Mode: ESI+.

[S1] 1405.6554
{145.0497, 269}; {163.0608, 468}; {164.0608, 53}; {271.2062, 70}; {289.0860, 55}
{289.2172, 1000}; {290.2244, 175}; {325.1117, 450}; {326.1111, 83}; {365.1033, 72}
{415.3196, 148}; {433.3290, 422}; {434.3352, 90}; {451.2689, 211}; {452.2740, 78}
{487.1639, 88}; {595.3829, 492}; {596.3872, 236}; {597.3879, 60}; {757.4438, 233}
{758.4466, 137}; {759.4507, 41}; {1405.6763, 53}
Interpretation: Fragments with one fitting formula: 163.0608 C6H11O5+, 145.0497 C6H9O4+. Possible markers: 163.0608 (hexose oxonium). Formula: undetermined. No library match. Observed at 4.4 min.

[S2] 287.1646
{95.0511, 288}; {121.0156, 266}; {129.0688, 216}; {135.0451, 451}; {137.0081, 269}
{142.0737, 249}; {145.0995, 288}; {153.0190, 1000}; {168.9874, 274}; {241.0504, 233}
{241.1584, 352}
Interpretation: Ion formula probably C18H23O3+. Observed at 4.8 min.

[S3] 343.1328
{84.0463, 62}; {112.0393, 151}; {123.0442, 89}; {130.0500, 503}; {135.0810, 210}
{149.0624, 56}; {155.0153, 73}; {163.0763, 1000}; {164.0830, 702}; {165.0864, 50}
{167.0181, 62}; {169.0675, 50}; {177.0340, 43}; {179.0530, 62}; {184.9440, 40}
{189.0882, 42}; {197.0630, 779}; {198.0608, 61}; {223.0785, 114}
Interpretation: Fragments with one fitting formula: 135.0810 C9H11O+, 130.0500 C5H8NO3+, 123.0442 C7H7O2+, 112.0393 C5H6NO2+. Formula: undetermined. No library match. Observed at 4.1 min.

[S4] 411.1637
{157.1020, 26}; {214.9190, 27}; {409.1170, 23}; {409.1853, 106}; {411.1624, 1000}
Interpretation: Ion formula C18H28NaO9+; adduct and structure open. A better scan would help confirm this. Observed at 3.6 min.

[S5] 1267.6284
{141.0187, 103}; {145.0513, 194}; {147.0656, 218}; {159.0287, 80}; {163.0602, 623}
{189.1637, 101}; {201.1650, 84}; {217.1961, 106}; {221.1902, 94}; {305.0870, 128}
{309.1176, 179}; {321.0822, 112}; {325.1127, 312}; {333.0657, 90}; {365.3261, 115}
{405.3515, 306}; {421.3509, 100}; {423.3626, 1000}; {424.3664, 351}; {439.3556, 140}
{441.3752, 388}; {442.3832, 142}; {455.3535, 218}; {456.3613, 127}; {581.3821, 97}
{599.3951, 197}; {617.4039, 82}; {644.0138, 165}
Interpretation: Tentatively CC1OC(OC2C(OC3C(OC4CCC5(C)C(CCC6(C)C5CC=C5C7CC(C)(C)CC(OC8OC(CO)C(O)C(O)C8OC8OC(CO)C(O)C(O)C8O)C7(C)CCC56C)C4(C)CO)OC(C(=O)O)C(O)C3O)OC(CO)C(O)C2O)C(O)C(O)C1O or a related isomer (C60H98O28, [M+H]+). Observed at 4.6 min.
Peak formulas, by exact mass: m/z 456.3613 C30H48O3+•; m/z 455.3535 C30H47O3+; m/z 441.3752 C30H49O2+; m/z 423.3626 C30H47O+; m/z 405.3515 C30H45+; m/z 325.1127 C12H21O10+; m/z 321.0822 C12H17O10+; m/z 309.1176 C12H21O9+; m/z 305.0870 C12H17O9+; m/z 221.1902 C15H25O+; m/z 217.1961 C16H25+; m/z 201.1650 C15H21+; m/z 189.1637 C14H21+; m/z 163.0602 C6H11O5+; m/z 159.0287 C6H7O5+; m/z 147.0656 C6H11O4+; m/z 141.0187 C6H5O4+

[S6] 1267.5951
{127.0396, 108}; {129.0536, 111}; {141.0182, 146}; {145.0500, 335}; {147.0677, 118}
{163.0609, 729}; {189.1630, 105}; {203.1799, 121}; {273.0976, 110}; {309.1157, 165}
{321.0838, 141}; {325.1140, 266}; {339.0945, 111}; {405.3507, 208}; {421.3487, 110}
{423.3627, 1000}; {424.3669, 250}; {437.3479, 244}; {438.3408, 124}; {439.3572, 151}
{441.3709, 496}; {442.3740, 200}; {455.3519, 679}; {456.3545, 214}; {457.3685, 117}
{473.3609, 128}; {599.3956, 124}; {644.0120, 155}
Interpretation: Tentatively dianversicoside G, CC1(C)CCC2(C(=O)OC3OC(COC4OC(CO)C(O)C(O)C4OC4OC(CO)C(O)C(O)C4O)C(O)C(OC4OC(CO)C(O)C(O)C4O)C3O)CCC3(C)C(=CCC4C5(C)CCC(OC6OCC(O)C(O)C6O)C(C)(C(=O)O)C5CCC43C)C2C1 or a related isomer (C59H94O29, [M+H]+). Observed at 4.6 min.
Peak formulas, by exact mass: m/z 457.3685 C30H49O3+; m/z 455.3519 C30H47O3+; m/z 439.3572 C30H47O2+; m/z 437.3479 C23H49O7+; m/z 423.3627 C30H47O+; m/z 421.3487 C30H45O+; m/z 325.1140 C12H21O10+; m/z 273.0976 C12H17O7+; m/z 203.1799 C15H23+; m/z 163.0609 C6H11O5+; m/z 145.0500 C6H9O4+; m/z 141.0182 C6H5O4+; m/z 127.0396 C6H7O3+

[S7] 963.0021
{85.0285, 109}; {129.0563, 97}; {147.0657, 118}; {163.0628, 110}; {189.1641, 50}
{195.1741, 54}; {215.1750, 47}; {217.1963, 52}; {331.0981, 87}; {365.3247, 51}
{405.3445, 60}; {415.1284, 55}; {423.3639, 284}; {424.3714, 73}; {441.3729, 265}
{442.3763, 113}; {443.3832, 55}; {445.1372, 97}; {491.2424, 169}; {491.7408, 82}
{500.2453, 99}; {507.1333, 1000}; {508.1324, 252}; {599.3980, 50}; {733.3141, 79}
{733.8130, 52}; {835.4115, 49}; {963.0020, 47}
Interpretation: Fragments with one fitting formula: 147.0657 C6H11O4+, 85.0285 C4H5O2+. Formula: undetermined. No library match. Observed at 6.0 min.

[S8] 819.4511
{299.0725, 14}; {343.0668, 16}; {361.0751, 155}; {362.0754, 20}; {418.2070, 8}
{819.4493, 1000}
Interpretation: Tentatively Soyasaponin III, CC1(C)CC(O)C2(C)CCC3(C)C(=CCC4C5(C)CCC(OC6OC(C(=O)O)C(O)C(O)C6OC6OC(CO)C(O)C(O)C6O)C(C)(CO)C5CCC43C)C2C1 or a related isomer (C42H68O14, [M+Na]+). Observed at 6.1 min.
Possible structures for C42H68O14 [M+Na]+ (probability): Soyasaponin III, CC1(C)CC(O)C2(C)CCC3(C)C(=CCC4C5(C)CCC(OC6OC(C(=O)O)C(O)C(O)C6OC6OC(CO)C(O)C(O)C6O)C(C)(CO)C5CCC43C)C2C1 58%; CC1(C)CC2C3=CCC4C5(C)CCC(OC6OC(C(=O)O)C(O)C(O)C6OC6OC(CO)C(O)C(O)C6O)C(C)(CO)C5CCC4(C)C3(C)CCC2(C)CC1O 6%; CC1(C)CCC2(CO)C(O)CC3(C)C(=CCC4C5(C)CCC(OC6OC(C(=O)O)C(O)C(O)C6OC6OC(CO)C(O)C(O)C6O)C(C)(C)C5CCC43C)C2C1 6%; other 30%
Peak formulas, by exact mass: m/z 819.4493 C42H68NaO14+ (precursor); m/z 361.0751 C12H18NaO11+; m/z 343.0668 C14H15O10+

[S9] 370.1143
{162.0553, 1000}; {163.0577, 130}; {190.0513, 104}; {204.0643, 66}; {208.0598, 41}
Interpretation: C16H20NO9+; most likely C16H19NO9 as [M+H]+. No structure assigned. A better scan would help confirm this. Observed at 3.2 min.
Peak formulas, by exact mass: m/z 162.0553 C9H8NO2+

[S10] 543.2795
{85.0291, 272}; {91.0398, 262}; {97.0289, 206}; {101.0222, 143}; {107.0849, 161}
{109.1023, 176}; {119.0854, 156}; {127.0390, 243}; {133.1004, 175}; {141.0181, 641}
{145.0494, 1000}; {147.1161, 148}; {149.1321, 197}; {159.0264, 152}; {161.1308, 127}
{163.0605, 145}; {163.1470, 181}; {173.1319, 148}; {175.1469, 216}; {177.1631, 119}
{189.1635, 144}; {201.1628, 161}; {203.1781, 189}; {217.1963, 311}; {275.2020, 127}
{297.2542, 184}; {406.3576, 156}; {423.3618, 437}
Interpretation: Ion formula probably C27H43O11+. The call may need more than this one scan. Observed at 6.2 min.
Possible structures for C27H42O11 [M+H]+ (probability): Cortolone-3-glucuronide, CC12CC(OC3OC(C(=O)O)C(O)C(O)C3O)CCC1CCC1C2C(=O)CC2(C)C1CCC2(O)C(O)CO 13%; CC12CCC(OC3OC(C(=O)O)C(O)C(O)C3O)CC1CCC1C2C(=O)CC2(C)C1CCC2(O)C(O)CO 7%; other 80%
Peak formulas, by exact mass: m/z 275.2020 C18H27O2+; m/z 217.1963 C16H25+; m/z 189.1635 C14H21+; m/z 173.1319 C13H17+; m/z 163.0605 C6H11O5+; m/z 149.1321 C11H17+; m/z 145.0494 C6H9O4+; m/z 141.0181 C6H5O4+; m/z 127.0390 C6H7O3+; m/z 119.0854 C9H11+; m/z 109.1023 C8H13+; m/z 107.0849 C8H11+; m/z 97.0289 C5H5O2+; m/z 91.0398 C3H7O3+; m/z 85.0291 C4H5O2+

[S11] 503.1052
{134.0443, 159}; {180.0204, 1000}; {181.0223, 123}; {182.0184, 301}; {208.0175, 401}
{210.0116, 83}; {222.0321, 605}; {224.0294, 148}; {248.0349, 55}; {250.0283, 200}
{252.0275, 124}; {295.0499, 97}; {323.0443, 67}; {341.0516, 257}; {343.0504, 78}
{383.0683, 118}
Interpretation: Ion formula probably C20H24ClN2O11+. Observed at 3.2 min.
Peak formulas, by exact mass: m/z 341.0516 C14H13O10+; m/z 323.0443 C14H12ClN2O5+; m/z 252.0275 C8H11ClNO6+; m/z 222.0321 C11H9ClNO2+; m/z 134.0443 C4H8NO4+

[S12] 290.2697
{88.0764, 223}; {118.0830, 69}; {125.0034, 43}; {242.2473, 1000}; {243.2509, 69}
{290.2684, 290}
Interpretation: Ion formula probably C16H36NO3+. Observed at 6.0 min.

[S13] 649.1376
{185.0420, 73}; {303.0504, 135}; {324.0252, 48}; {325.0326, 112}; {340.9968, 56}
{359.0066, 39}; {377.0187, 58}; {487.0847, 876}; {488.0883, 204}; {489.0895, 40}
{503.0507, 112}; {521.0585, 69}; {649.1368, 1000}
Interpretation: Tentatively q-Gal-glu, O=c1c(OC2OC(CO)C(O)C(O)C2O)c(-c2ccc(O)c(O)c2)oc2cc(OC3OC(CO)C(O)C(O)C3O)cc(O)c12 or a related isomer (C27H30O17, [M+Na]+). Likely class: Flavonoids. Observed at 3.8 min.
Possible structures for C27H30O17 [M+Na]+ (probability): q-Gal-glu, O=c1c(OC2OC(CO)C(O)C(O)C2O)c(-c2ccc(O)c(O)c2)oc2cc(OC3OC(CO)C(O)C(O)C3O)cc(O)c12 10%; other 90%
Peak formulas, by exact mass: m/z 649.1368 C27H30NaO17+ (precursor); m/z 521.0585 C22H17O15+; m/z 487.0847 C21H20NaO12+; m/z 377.0187 C7H14NaO16+; m/z 359.0066 C7H12NaO15+; m/z 340.9968 C7H10NaO14+; m/z 325.0326 C15H10NaO7+; m/z 303.0504 C15H11O7+; m/z 185.0420 C6H10NaO5+

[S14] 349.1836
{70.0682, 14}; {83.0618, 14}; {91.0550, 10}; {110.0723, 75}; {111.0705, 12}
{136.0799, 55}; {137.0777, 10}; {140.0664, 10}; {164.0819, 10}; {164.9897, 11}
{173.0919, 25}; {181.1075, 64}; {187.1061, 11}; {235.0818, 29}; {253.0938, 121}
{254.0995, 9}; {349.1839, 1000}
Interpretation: Fragments with one fitting formula: 173.0919 C7H13N2O3+, 91.0550 C7H7+. Formula: undetermined. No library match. Observed at 3.5 min.

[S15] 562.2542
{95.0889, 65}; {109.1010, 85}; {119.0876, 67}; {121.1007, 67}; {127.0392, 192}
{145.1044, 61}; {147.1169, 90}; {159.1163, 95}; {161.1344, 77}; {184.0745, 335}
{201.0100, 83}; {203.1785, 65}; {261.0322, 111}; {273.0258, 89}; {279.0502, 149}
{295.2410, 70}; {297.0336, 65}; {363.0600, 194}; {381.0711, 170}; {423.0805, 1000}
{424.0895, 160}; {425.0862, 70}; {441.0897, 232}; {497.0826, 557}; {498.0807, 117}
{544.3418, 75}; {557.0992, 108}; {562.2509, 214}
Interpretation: Fragments with one fitting formula: 147.1169 C11H15+, 127.0392 C6H7O3+, 109.1010 C8H13+. Formula: undetermined. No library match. Observed at 6.2 min.

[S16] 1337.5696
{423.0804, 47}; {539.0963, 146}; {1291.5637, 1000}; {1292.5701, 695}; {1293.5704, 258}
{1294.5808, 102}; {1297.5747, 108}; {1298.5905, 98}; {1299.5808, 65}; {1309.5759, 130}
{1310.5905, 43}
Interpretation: Mass differences fit CO to 1309.5759, CH2O2 to 1291.5637. Formula: undetermined. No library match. Observed at 4.7 min.

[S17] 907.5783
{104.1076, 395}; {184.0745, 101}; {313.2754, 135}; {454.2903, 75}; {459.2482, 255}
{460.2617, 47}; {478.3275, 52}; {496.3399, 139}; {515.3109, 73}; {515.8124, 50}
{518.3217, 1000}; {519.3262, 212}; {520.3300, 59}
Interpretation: Ion formula probably C42H89N2O14P2+. A better scan would help confirm this. Observed at 7.1 min.
Peak formulas, by exact mass: m/z 515.3109 C22H48N2O9P+; m/z 496.3399 C24H51NO7P+; m/z 460.2617 C26H39NO4P+; m/z 459.2482 C18H40N2O9P+; m/z 313.2754 C19H37O3+; m/z 184.0745 C5H15NO4P+; m/z 104.1076 C5H14NO+

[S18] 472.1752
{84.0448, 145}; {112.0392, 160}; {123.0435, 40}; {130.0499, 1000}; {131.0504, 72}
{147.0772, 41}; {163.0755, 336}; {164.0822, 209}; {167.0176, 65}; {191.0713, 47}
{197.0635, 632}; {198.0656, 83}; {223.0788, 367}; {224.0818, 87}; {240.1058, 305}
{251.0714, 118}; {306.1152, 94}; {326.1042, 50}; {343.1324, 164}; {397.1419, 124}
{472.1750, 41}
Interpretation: Tentatively CC(C)(C)c1cc(O)c(SCC(NC(=O)CCC(N)C(=O)O)C(=O)NCC(=O)O)cc1O or a related isomer (C20H29N3O8S, [M+H]+). Observed at 4.3 min.
Possible structures for C20H29N3O8S [M+H]+ (probability): CC(C)(C)c1cc(O)c(SCC(NC(=O)CCC(N)C(=O)O)C(=O)NCC(=O)O)cc1O 12%; other 88%
Peak formulas, by exact mass: m/z 472.1750 C20H30N3O8S+ (precursor); m/z 343.1324 C15H23N2O5S+; m/z 251.0714 C16H11O3+; m/z 240.1058 C12H18NO2S+; m/z 223.0788 C12H15O2S+; m/z 197.0635 C10H13O2S+; m/z 191.0713 C11H11O3+; m/z 164.0822 C8H10N3O+; m/z 163.0755 C10H11O2+; m/z 147.0772 C5H11N2O3+; m/z 130.0499 C5H8NO3+; m/z 123.0435 C7H7O2+; m/z 112.0392 C5H6NO2+; m/z 84.0448 C4H6NO+

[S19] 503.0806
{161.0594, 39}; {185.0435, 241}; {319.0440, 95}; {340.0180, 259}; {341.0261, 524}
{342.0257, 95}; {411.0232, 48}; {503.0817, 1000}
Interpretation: Ion formula C21H20NaO13+; adduct and structure open. Observed at 3.9 min.

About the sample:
Source given for the study: food metagenome
MS platform: maXis
Preparation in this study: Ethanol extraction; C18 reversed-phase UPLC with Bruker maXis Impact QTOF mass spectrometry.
Study design: Untargeted metabolomics of food samples from a human diet study, extracted with ethanol and analysed by LC-MS on a QTOF instrument.
Method: C18 RP-UPLC, Bruker maXis Impact QTOF
Extract: ethanol
Material: food
Dataset: ONR - Human Diet - QTOF
